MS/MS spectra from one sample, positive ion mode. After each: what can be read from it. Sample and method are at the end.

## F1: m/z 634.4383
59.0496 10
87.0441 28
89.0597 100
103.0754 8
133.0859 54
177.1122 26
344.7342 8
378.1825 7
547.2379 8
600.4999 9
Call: Best ion formula, uncertain: C29H64NO13+. A better scan would help confirm this. Observed at 4.0 min.
Peak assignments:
- 59.0496 = C3H7O+
- 87.0441 = C4H7O2+
- 89.0597 = C4H9O2+
- 103.0754 = C5H11O2+
- 133.0859 = C6H13O3+
- 177.1122 = C8H17O4+
Candidates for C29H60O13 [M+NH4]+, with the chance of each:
- CCCCOCCOCCOCCOCCOCCOCCOCCOCCOCCOCCOCCOCCOC 12%
- COCCOCCOCCOCCOCCOCCOCCOCCOCCOCCOCCOCCOC(C)(C)C 11%
- not listed 77%

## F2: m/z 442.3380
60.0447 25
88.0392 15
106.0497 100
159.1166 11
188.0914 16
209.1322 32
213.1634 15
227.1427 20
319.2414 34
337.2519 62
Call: Ion formula C21H48NO8+; adduct and structure open. Class: Organooxygen compounds. A better scan would help confirm this. Observed at 4.3 min.
Peak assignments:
- 159.1166 = C12H15+
- 188.0914 = C8H14NO4+
- 209.1322 = C16H17+
- 213.1634 = C16H21+
- 227.1427 = C16H19O+

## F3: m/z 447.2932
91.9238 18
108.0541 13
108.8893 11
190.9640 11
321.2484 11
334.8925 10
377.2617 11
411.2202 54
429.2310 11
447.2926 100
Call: Ion formula C21H44NaO8+; adduct and structure open. Another ion of the same compound would help confirm this. Observed at 4.4 min.

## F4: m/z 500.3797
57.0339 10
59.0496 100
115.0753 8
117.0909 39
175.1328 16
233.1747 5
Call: Likely PPG (8), CC(O)COC(C)COC(C)COC(C)COC(C)COC(C)COC(C)COC(C)CO (C24H50O9, [M+NH4]+). Class: Organooxygen compounds. Observed at 4.7 min.
Peak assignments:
- 57.0339 = C3H5O+
- 59.0496 = C3H7O+
- 115.0753 = C6H11O2+
- 117.0909 = C6H13O2+
- 175.1328 = C9H19O3+
- 233.1747 = C12H25O4+
Candidates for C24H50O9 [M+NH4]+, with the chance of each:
- PPG (8), CC(O)COC(C)COC(C)COC(C)COC(C)COC(C)COC(C)COC(C)CO 72%
- CC(O)COC(C)COC(C)COC(C)COCC(C)OCC(C)OCC(C)OCC(C)O 6%
- not listed 22%

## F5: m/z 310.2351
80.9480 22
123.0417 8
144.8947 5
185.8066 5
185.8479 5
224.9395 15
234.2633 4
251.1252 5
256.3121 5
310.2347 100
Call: Ion formula C16H33NNaO3+; adduct and structure open. Another ion of the same compound would help confirm this. Observed at 5.1 min.

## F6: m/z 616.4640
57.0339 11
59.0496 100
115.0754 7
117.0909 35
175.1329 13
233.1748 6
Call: Likely PPG (10), CC(O)COC(C)COC(C)COC(C)COC(C)COC(C)COC(C)COC(C)COC(C)COC(C)CO (C30H62O11, [M+NH4]+). Class: Organooxygen compounds. Observed at 5.3 min.
Peak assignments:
- 57.0339 = C3H5O+
- 59.0496 = C3H7O+
- 115.0754 = C6H11O2+
- 117.0909 = C6H13O2+
- 175.1329 = C9H19O3+
- 233.1748 = C12H25O4+
Candidates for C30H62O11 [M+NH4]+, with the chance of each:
- PPG (10), CC(O)COC(C)COC(C)COC(C)COC(C)COC(C)COC(C)COC(C)COC(C)COC(C)CO 81%
- CC(O)COC(C)COC(C)COC(C)COC(C)COCC(C)OCC(C)OCC(C)OCC(C)OCC(C)O 6%
- not listed 13%

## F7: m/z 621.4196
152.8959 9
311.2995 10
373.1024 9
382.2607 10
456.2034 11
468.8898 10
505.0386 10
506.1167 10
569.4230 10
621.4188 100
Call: Best ion formula, uncertain: C30H62NaO11+. Another ion of the same compound would help confirm this. Observed at 5.4 min.

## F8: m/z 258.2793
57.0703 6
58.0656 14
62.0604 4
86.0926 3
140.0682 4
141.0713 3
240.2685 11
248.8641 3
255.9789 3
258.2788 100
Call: Ion formula C16H36NO+; adduct and structure open. Observed at 5.7 min.

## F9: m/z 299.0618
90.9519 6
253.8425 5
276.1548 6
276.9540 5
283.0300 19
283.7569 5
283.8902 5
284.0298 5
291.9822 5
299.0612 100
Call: Reads as metal adduct ion. A better scan would help confirm this. Observed at 5.9 min.

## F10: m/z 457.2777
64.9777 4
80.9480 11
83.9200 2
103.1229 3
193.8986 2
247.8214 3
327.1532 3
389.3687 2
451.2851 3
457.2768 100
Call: Ion formula C22H42NaO8+; adduct and structure open. Another ion of the same compound would help confirm this. Observed at 6.4 min.

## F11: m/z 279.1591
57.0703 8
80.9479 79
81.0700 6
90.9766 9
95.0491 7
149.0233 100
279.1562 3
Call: C16H23O4+; most likely C16H22O4 as [M+H]+. No structure assigned. Class: Benzene and substituted derivatives. A better scan would help confirm this. Observed at 6.8 min.
Peak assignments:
- 57.0703 = C4H9+
- 81.0700 = C6H9+
- 95.0491 = C6H7O+
- 149.0233 = C8H5O3+
- 279.1562 = C16H23O4+ precursor
Candidates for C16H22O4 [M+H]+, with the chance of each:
- O=C1CCC2(CC1)OOC1(O2)C2CC3CC(C2)CC1C3 44%
- Dibutyl phthalate, CCCCOC(=O)c1ccccc1C(=O)OCCCC 11%
- Diisobutyl phthalate, CC(C)COC(=O)c1ccccc1C(=O)OCC(C)C 6%
- not listed 39%

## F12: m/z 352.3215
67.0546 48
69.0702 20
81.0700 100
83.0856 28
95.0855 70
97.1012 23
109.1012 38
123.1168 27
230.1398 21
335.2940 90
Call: C22H42NO2+; most likely C22H38O2 as [M+NH4]+. No structure assigned. Class: Fatty Acyls. Observed at 7.6 min.
Peak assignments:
- 67.0546 = C5H7+
- 69.0702 = C5H9+
- 81.0700 = C6H9+
- 83.0856 = C6H11+
- 95.0855 = C7H11+
- 97.1012 = C7H13+
- 109.1012 = C8H13+
- 123.1168 = C9H15+
- 335.2940 = C22H39O2+

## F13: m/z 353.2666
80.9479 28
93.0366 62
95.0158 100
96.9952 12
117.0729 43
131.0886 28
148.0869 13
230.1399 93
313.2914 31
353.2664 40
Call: Fragments with one fitting formula: 148.0869 C8H10N3+. Observed at 7.8 min.

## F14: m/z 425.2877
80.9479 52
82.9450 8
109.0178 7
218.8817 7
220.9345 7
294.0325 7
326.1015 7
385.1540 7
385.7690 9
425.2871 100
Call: Ion formula C22H42NaO6+; adduct and structure open. Another ion of the same compound would help confirm this. Observed at 8.0 min.

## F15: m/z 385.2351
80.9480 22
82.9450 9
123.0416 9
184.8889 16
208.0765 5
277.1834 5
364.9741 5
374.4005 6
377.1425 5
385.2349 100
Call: Best ion formula, uncertain: C22H34NaO4+. Another ion of the same compound would help confirm this. Observed at 8.7 min.

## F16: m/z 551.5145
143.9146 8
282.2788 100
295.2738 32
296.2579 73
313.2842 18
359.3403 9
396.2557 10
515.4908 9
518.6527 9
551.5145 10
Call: Best ion formula, uncertain: C34H67N2O3+. Observed at 9.3 min.
Peak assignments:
- 282.2788 = C18H36NO+
- 295.2738 = C18H35N2O+
- 296.2579 = C18H34NO2+
- 313.2842 = C18H37N2O2+
- 551.5145 = C34H67N2O3+ precursor

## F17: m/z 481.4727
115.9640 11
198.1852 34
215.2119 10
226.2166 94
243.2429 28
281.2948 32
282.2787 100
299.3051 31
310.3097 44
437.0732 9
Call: C30H61N2O2+; most likely C30H60N2O2 as [M+H]+. No structure assigned. A better scan would help confirm this. Observed at 9.8 min.
Peak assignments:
- 198.1852 = C12H24NO+
- 215.2119 = C12H27N2O+
- 226.2166 = C14H28NO+
- 243.2429 = C14H31N2O+
- 281.2948 = C18H37N2+
- 282.2787 = C18H36NO+
- 299.3051 = C18H39N2O+
- 310.3097 = C20H40NO+
Candidates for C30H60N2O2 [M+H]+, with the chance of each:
- CCCCCCCCCCCCCCCC(=O)NCCNC(=O)CCCCCCCCCCC (in silico) 16%
- not listed 84%

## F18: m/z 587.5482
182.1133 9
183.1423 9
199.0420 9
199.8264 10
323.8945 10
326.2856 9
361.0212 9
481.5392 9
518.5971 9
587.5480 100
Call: Ion formula C36H72N2NaO2+; adduct and structure open. Another ion of the same compound would help confirm this. Observed at 10.0 min.

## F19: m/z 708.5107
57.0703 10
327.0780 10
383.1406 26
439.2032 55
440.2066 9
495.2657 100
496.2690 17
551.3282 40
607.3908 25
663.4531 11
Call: Ranked ion formulas (unconfirmed): C44H71NO4P+ 0.10. Mass differences fit C2H7N to 663.4531. Fragments with one fitting formula: 57.0703 C4H9+. Observed at 10.5 min.

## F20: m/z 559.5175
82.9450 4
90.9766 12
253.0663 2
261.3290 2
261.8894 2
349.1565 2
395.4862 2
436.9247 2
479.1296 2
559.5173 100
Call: Ion formula C34H68N2NaO2+; adduct and structure open. Another ion of the same compound would help confirm this. Observed at 11.8 min.

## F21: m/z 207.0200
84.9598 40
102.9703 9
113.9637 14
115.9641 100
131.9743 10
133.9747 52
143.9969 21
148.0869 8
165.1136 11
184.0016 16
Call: Reads as inorganic or metal-containing ion. Observed at 12.0 min.

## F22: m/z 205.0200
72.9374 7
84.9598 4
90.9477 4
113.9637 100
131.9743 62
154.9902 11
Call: Reads as inorganic or metal-containing ion. Observed at 12.0 min.

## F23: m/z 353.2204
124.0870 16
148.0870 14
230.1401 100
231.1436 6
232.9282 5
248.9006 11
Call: Best ion formula, uncertain: C18H25N8+. Observed at 12.0 min.
Peak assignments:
- 124.0870 = C6H10N3+
- 148.0870 = C8H10N3+
- 230.1401 = C12H16N5+

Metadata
Instrument: Q Exactive
Preparation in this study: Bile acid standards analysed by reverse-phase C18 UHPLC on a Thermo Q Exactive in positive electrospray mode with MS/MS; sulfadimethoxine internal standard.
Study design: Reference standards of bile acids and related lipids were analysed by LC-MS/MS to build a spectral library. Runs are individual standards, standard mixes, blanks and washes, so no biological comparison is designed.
Run type: standard
Method: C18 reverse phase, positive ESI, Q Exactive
Material: cholic acid conjugated with Ser
Title: ONR Primary Bile acids
